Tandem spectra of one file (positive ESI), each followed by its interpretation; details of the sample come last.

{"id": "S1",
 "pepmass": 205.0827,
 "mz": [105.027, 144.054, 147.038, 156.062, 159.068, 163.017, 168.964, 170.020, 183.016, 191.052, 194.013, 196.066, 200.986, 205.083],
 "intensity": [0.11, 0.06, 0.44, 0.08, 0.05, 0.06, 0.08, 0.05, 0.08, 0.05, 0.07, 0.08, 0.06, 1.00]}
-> Tentative composition C10H14NaO3+. A better scan would help confirm this. Retention 2.0 min.

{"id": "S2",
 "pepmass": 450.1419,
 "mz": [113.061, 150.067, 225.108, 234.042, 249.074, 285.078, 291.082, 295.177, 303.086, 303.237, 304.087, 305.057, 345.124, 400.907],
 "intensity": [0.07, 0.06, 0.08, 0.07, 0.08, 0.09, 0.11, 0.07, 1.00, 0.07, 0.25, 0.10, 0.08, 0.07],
 "ion": ["", "", "C7H17N2O6+", "", "", "", "C15H15O6+ (C4H9N5S lost)", "", "", "", "", "", "", ""]}
-> Tentatively Nc1nc2c(c(=O)[nH]1)CC(CCc1ccc(C(=O)NC(CCC(=O)O)C(=O)O)s1)CN2 (C19H23N5O6S, [M+H]+). Retention 2.0 min.
Candidates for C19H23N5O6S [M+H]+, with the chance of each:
Nc1nc2c(c(=O)[nH]1)CC(CCc1ccc(C(=O)NC(CCC(=O)O)C(=O)O)s1)CN2 (0.55)
none of these (0.45)

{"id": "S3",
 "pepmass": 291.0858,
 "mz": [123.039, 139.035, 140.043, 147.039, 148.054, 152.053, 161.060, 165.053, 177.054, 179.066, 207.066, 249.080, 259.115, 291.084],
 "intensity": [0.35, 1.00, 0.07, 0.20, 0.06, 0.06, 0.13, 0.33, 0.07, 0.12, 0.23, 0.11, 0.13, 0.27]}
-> Composition C15H15O6+; not identified further. A better scan would help confirm this. Some main peaks are unassigned, so the spectrum may be mixed. Retention 2.1 min.

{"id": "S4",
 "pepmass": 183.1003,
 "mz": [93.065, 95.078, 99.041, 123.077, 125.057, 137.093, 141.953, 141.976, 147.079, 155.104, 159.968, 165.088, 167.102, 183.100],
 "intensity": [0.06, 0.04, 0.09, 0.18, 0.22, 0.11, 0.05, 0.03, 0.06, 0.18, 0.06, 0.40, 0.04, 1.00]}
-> Tentative composition C10H15O3+. Retention 2.1 min.

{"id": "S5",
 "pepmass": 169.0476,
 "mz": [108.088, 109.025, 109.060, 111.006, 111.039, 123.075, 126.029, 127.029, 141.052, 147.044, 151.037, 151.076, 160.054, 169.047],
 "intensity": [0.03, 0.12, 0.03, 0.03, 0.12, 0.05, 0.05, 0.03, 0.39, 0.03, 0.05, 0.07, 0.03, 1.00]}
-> Losses from the precursor: H2O to 151.037, CO to 141.052. Retention 2.1 min.

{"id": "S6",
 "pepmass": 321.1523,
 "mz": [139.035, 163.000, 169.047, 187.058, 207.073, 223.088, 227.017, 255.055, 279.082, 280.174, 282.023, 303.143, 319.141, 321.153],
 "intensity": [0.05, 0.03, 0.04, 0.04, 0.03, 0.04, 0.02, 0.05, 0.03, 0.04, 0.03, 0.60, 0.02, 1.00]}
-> Losses from the precursor: H2O to 303.143. Tentative formulas, best first: C14H25O8+ 0.85. If right, neutral C14H24O8, [M+H]+. Under C14H25O8+: main product ions: 303.143 C14H23O7+, 187.058 C8H11O5+, 169.047 C8H9O4+. Retention 2.1 min.

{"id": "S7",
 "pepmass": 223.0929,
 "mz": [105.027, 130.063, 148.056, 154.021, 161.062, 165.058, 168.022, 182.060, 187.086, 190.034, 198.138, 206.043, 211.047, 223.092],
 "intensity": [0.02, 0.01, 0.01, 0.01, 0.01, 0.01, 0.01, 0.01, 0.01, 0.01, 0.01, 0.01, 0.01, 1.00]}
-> Tentative composition C10H16NaO4+. A better scan would help confirm this. Retention 2.1 min.

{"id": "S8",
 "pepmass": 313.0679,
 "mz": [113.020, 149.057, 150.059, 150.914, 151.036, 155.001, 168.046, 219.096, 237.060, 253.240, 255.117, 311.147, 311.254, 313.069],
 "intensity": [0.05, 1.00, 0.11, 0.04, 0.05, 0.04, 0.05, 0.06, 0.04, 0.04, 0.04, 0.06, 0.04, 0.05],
 "ion": ["C3H6NaO3+", "C7H10NaO2+ (C8H4O4 lost)", "", "", "C6H8NaO3+ (C9H6O3 lost)", "", "", "", "", "", "", "", "", "C15H14NaO6+ precursor"]}
-> [M+Na]+ of C15H14O6; a weak lead is epicatechin, Oc1cc(O)c2c(c1)OC(c1ccc(O)c(O)c1)C(O)C2 or something close to it. Another ion of the same compound would help confirm this. Retention 2.1 min.

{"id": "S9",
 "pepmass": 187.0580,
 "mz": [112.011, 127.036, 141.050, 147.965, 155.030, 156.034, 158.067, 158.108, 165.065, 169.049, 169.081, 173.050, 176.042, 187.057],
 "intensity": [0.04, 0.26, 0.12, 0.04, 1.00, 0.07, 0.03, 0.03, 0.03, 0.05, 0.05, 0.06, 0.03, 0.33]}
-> Composition C8H11O5+; not identified further. A better scan would help confirm this. Some main peaks are unassigned, so the spectrum may be mixed. Retention 2.2 min.

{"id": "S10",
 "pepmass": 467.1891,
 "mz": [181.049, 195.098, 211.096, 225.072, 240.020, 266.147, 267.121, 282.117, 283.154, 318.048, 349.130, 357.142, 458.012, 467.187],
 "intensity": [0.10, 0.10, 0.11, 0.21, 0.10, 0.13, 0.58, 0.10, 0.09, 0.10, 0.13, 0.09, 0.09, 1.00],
 "ion": ["C9H9O4+", "C9H16NaO3+", "C11H15O4+", "C9H14NaO5+", "", "", "", "", "C15H23O5+ (C6H9NaO5 lost)", "", "C18H21O7+ (C3H11NaO3 lost)", "", "", "C21H32NaO10+ precursor"]}
-> Tentative composition C21H32NaO10+. Another ion of the same compound would help confirm this. Retention 2.2 min.

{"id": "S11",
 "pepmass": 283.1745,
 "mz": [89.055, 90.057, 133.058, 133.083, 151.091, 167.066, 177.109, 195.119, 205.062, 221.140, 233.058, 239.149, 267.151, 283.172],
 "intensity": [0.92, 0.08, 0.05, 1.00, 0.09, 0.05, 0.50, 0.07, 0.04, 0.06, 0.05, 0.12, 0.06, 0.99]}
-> Composition C12H27O7+; not identified further. A better scan would help confirm this. Some main peaks are unassigned, so the spectrum may be mixed. Retention 2.2 min.

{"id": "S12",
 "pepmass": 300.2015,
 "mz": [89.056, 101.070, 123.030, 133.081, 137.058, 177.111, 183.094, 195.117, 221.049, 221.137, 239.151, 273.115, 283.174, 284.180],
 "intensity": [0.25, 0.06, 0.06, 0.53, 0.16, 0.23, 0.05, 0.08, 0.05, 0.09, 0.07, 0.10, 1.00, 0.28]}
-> Tentative composition C12H30NO7+. Another ion of the same compound would help confirm this. Retention 2.2 min.

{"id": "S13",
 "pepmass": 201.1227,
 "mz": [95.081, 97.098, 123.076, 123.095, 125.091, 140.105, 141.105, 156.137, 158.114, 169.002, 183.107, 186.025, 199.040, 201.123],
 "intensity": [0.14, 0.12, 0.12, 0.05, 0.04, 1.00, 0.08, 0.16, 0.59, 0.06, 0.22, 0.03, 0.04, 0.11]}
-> Composition C9H17N2O3+; not identified further. A better scan would help confirm this. Retention 2.2 min.

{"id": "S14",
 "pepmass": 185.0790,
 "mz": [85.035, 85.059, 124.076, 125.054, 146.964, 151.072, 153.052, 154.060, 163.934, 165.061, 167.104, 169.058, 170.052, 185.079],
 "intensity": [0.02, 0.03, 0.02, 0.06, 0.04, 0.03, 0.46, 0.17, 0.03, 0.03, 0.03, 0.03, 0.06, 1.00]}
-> Composition C9H13O4+; not identified further. Retention 2.2 min.

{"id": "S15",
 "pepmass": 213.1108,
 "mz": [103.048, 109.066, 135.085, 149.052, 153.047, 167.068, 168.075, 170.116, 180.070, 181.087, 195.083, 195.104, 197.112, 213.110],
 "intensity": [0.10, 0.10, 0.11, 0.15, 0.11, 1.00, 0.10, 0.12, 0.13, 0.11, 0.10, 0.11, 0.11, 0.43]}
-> Composition C11H17O4+; not identified further. A better scan would help confirm this. Some main peaks are unassigned, so the spectrum may be mixed. Retention 2.3 min.

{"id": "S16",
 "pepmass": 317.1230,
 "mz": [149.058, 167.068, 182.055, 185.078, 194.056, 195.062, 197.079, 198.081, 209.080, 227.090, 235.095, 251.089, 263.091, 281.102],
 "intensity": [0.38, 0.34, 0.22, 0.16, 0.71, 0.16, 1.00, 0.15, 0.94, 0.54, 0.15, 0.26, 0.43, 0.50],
 "ion": ["C9H9O2+ (C5H12O6 lost)", "C9H11O3+ (C5H10O5 lost)", "", "", "", "", "C10H13O4+ (C4H8O4 lost)", "", "C11H13O4+ (C3H8O4 lost)", "C11H15O5+ (C3H6O3 lost)", "C13H15O4+ (CH6O4 lost)", "C13H15O5+ (CH6O3 lost)", "C14H15O5+ (3 H2O lost)", "C14H17O6+ (2 H2O lost)"]}
-> Ion C14H21O8+, likely [M+H]+ of C14H20O8; structure open. Retention 2.3 min.

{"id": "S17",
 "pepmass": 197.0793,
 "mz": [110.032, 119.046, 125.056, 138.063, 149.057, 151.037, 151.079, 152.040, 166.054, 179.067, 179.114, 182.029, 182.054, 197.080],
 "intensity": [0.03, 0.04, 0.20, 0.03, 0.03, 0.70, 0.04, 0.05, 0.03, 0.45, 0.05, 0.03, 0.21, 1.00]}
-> Composition C10H13O4+; not identified further. A better scan would help confirm this. Retention 2.3 min.

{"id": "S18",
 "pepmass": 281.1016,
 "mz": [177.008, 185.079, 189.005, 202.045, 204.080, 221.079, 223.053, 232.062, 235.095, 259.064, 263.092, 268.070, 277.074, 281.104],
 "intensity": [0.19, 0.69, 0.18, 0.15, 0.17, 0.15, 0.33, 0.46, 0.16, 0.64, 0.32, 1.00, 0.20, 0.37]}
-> Tentative composition C14H17O6+. May be an in-source fragment. Some main peaks are unassigned, so the spectrum may be mixed. Retention 2.3 min.

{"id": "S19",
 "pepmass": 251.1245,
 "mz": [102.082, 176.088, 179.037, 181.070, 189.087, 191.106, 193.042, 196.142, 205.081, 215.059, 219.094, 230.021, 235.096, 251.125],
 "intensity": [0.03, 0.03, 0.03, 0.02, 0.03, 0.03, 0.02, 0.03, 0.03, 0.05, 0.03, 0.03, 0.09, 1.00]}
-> Tentative composition C12H20NaO4+. Another ion of the same compound would help confirm this. Retention 2.3 min.

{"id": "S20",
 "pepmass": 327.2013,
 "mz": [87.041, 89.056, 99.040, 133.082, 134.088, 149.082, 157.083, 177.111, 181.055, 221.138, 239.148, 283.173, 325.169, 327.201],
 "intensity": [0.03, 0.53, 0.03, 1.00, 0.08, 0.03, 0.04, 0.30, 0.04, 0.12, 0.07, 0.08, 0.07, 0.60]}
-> Tentative composition C14H31O8+. A better scan would help confirm this. Some main peaks are unassigned, so the spectrum may be mixed. Retention 2.3 min.

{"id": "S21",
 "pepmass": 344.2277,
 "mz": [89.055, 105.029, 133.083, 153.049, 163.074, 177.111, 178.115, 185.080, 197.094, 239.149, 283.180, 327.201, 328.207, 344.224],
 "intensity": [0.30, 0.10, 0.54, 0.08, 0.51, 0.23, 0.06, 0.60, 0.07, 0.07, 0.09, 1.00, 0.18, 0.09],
 "ion": ["", "", "", "", "C10H11O2+ (C4H23NO6 lost)", "C8H17O4+ (C6H17NO4 lost)", "", "C9H13O4+ (C5H21NO4 lost)", "", "C10H23O6+ (C4H11NO2 lost)", "", "C14H31O8+ (NH3 lost)", "", "C14H34NO8+ precursor"]}
-> Tentative composition C14H34NO8+. Another ion of the same compound would help confirm this. Retention 2.3 min.

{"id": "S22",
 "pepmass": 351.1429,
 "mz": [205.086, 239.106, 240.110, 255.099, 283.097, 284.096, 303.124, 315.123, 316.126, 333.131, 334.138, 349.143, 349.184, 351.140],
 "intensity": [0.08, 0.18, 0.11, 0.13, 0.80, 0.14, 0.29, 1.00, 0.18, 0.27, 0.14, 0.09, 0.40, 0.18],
 "ion": ["C12H13O3+ (C6H10O4 lost)", "C16H15O2+ (C2H8O5 lost)", "", "C16H15O3+ (C2H8O4 lost)", "C17H15O4+ (CH8O3 lost)", "", "C17H19O5+ (CH4O2 lost)", "C18H19O5+ (2 H2O lost)", "", "C18H21O6+ (H2O lost)", "", "", "", "C18H23O7+ precursor"]}
-> Ion C18H23O7+, likely [M+H]+ of C18H22O7; structure open. A better scan would help confirm this. Retention 2.3 min.

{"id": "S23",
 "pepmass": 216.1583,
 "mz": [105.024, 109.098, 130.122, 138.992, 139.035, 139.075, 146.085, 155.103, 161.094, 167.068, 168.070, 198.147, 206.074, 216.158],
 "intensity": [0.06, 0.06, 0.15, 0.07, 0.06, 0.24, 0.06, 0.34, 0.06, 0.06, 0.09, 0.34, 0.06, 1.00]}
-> Tentative composition C11H22NO3+. Retention 2.3 min.

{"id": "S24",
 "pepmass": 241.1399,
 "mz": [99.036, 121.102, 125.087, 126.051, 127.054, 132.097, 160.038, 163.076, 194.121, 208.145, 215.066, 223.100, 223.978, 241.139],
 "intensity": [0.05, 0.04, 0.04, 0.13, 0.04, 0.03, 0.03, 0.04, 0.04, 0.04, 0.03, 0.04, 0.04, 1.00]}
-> Small ions: 121.102 C9H13+. Retention 2.4 min.

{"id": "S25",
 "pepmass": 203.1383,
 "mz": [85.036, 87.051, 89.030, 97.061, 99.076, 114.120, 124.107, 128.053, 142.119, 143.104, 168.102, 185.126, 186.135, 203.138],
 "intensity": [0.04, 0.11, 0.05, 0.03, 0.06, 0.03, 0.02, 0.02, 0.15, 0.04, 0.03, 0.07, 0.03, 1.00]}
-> Tentative composition C9H19N2O3+. Retention 2.4 min.

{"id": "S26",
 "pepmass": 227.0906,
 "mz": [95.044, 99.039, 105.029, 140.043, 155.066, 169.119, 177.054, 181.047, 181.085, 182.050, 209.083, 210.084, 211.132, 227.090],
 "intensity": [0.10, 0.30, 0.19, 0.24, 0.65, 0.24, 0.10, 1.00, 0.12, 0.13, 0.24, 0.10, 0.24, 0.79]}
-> Ion C11H15O5+, likely [M+H]+ of C11H14O5; structure open. Retention 2.4 min.

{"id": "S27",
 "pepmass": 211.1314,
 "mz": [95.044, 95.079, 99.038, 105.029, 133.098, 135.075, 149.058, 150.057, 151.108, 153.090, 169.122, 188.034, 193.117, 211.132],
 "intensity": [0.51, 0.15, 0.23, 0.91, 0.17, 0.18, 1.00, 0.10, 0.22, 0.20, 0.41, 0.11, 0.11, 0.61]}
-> Composition C12H19O3+; not identified further. A better scan would help confirm this. Some main peaks are unassigned, so the spectrum may be mixed. Retention 2.4 min.

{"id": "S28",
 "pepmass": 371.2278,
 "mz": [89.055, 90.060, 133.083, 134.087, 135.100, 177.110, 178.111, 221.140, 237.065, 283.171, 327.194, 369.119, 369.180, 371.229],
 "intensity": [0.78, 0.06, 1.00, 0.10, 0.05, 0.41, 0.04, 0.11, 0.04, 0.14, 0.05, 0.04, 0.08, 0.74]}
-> Composition C16H35O9+; not identified further. A better scan would help confirm this. Some main peaks are unassigned, so the spectrum may be mixed. Retention 2.4 min.

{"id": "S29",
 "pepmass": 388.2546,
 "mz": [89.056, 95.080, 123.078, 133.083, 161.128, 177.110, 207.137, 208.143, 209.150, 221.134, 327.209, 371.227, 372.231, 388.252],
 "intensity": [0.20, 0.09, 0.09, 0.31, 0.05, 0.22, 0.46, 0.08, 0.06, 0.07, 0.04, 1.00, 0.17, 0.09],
 "ion": ["", "", "C8H11O+", "", "", "C8H17O4+", "C13H19O2+ (C3H19NO7 lost)", "", "", "", "", "C16H35O9+ (NH3 lost)", "", "C16H38NO9+ precursor"]}
-> Tentative composition C16H38NO9+. Another ion of the same compound would help confirm this. Retention 2.4 min.

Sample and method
Source: Homo sapiens
Mass spectrometer: maXis
Study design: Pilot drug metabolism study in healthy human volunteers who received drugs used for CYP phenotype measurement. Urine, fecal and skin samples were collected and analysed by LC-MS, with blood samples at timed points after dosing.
Material: skin
Clinical group: healthy
Study: DrugMetabolism
